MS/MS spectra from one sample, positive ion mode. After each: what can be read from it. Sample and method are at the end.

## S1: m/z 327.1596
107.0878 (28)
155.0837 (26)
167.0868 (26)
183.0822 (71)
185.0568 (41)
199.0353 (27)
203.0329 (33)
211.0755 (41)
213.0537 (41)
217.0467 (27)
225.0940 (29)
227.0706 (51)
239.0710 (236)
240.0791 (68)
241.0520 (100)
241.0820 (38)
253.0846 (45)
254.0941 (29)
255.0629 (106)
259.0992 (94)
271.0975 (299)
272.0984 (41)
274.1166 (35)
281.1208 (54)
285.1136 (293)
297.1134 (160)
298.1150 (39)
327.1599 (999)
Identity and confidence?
Ion formula C20H23O4+; adduct and structure open. A better scan would help confirm this. It comes off at 322 s.

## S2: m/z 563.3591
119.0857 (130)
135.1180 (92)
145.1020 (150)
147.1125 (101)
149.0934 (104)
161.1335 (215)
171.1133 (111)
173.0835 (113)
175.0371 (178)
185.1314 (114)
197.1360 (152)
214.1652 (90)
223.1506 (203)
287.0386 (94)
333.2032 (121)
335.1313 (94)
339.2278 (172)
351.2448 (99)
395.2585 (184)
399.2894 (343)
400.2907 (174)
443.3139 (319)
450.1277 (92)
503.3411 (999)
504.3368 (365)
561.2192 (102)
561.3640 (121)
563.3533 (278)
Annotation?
Tentative composition C32H51O8+. A better scan would help confirm this. It comes off at 326 s.

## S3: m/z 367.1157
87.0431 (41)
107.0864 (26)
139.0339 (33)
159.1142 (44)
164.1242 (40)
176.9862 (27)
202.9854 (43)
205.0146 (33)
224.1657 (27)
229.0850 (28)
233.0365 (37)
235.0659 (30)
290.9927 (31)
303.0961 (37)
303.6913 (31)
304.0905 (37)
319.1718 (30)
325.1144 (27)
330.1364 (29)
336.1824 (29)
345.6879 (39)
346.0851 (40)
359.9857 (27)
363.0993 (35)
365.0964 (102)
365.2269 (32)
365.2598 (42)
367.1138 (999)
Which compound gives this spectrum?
Tentative composition C19H20NaO6+. It comes off at 326 s.

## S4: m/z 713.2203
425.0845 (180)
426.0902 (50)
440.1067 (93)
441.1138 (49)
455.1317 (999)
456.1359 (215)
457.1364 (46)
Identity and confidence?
Tentative formulas, best first: C34H37N2O15+ (100% of fragment height). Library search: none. It comes off at 328 s.

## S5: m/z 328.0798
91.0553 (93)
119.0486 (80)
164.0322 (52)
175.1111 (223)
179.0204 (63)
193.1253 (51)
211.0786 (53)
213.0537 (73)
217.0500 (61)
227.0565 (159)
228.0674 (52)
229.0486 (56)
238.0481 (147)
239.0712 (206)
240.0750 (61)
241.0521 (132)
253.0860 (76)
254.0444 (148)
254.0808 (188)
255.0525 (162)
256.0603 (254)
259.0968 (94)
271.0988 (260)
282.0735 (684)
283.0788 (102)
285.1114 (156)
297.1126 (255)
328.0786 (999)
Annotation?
Tentatively Fluazifop, CC(Oc1ccc(Oc2ccc(C(F)(F)F)cn2)cc1)C(=O)O (C15H12F3NO4, [M+H]+). It comes off at 330 s.

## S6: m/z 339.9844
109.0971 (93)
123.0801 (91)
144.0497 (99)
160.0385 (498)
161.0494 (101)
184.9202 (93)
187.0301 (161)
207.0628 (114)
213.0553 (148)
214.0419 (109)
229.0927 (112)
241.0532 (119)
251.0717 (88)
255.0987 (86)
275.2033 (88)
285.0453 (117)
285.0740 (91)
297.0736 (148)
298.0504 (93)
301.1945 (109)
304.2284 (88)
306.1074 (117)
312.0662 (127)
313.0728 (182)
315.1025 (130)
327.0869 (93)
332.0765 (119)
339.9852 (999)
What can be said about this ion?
Tentative composition C11H12NNaO4PS2+. It comes off at 333 s.

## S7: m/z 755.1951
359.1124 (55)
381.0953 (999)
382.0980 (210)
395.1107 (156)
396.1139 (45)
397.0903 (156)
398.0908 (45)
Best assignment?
Tentative formulas, best first: C38H36NaO15+ (95% of fragment height). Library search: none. It comes off at 337 s.

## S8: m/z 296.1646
103.0556 (66)
105.0709 (129) C8H9+
120.0569 (49)
131.0502 (900) C9H7O+
132.0526 (70)
135.0804 (999) C9H11O+
136.0852 (97)
166.1235 (277) C10H16NO+
296.1649 (866) C19H22NO2+ (precursor)
Annotation?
Likely formula C19H21NO2 ([M+H]+, ion C19H22NO2+). A better scan would help confirm this. (p = 0.76). It comes off at 343 s.
Chance of each structure for C19H21NO2 [M+H]+: Herclavine, COc1ccc(CCN(C)C(=O)C=Cc2ccccc2)cc1, p=0.31; not listed, p=0.69

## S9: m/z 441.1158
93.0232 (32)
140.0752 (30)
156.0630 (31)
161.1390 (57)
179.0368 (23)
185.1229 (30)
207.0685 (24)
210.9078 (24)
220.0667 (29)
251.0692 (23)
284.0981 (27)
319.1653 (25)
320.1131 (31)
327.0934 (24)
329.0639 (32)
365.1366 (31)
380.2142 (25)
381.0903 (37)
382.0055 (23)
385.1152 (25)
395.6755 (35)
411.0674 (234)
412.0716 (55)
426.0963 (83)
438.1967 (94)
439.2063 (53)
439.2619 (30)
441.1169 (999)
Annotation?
Ion formula C21H22NaO9+; adduct and structure open. It comes off at 344 s.

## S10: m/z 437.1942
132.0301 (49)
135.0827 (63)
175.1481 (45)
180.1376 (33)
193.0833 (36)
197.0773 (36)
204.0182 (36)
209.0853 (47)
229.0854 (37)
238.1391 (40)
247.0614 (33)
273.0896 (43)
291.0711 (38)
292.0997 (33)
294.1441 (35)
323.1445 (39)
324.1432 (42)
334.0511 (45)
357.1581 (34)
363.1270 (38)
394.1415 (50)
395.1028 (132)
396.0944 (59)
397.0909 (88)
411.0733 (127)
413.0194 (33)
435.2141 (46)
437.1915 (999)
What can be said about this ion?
Tentative composition C24H30NaO6+. A better scan would help confirm this. It comes off at 344 s.

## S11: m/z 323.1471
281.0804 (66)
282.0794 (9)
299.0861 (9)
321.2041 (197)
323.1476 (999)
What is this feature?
Ion formula C15H24NaO6+; adduct and structure open. Another ion of the same compound would help confirm this. It comes off at 345 s.

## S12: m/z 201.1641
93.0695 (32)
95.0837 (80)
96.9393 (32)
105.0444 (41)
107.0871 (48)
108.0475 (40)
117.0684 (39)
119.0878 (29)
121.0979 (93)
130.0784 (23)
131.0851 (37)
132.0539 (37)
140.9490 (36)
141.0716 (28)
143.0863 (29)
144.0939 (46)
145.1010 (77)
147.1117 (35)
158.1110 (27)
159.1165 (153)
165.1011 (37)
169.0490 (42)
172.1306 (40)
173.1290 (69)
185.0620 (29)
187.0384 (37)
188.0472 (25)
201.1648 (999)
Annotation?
Ion formula C15H21+; adduct and structure open. It comes off at 345 s.

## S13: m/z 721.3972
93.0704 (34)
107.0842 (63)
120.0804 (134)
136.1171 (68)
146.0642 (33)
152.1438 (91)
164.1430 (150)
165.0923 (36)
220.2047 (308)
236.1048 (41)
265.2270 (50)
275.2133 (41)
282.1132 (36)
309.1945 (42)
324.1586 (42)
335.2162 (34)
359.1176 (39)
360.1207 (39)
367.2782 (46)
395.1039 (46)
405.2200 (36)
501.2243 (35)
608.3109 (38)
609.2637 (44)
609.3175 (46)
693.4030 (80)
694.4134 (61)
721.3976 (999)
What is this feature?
Neutral losses: CO to 693.4030. By mass alone: 164.1430 C11H18N+, 152.1438 C10H18N+, 120.0804 C8H10N+, 93.0704 C7H9+. No confident formula. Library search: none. It comes off at 348 s.

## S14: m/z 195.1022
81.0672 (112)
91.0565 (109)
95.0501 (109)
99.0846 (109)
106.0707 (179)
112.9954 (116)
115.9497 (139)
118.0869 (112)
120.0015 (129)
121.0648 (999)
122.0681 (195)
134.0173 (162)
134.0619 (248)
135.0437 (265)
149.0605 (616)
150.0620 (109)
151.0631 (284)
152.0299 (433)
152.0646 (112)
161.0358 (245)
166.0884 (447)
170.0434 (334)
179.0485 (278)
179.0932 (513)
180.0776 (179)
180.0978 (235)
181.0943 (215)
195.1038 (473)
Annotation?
Tentative composition C11H15O3+. Much of the strong signal is not assigned to this ion. It comes off at 348 s.

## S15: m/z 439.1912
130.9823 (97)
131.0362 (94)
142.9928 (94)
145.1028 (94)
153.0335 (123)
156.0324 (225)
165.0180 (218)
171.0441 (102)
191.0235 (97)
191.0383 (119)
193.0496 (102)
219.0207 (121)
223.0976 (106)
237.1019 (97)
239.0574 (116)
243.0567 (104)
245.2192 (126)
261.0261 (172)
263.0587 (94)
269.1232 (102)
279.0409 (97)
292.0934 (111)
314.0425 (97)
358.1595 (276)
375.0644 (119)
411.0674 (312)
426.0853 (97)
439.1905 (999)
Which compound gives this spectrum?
No confident formula. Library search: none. It comes off at 352 s.

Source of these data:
Sample origin: Citrus sinensis
MS platform: maXis 4G
Preparation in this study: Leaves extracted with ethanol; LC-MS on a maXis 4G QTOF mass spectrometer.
Material: leaf
Extract: ethanol
Method: maXis 4G LC-MS
Title: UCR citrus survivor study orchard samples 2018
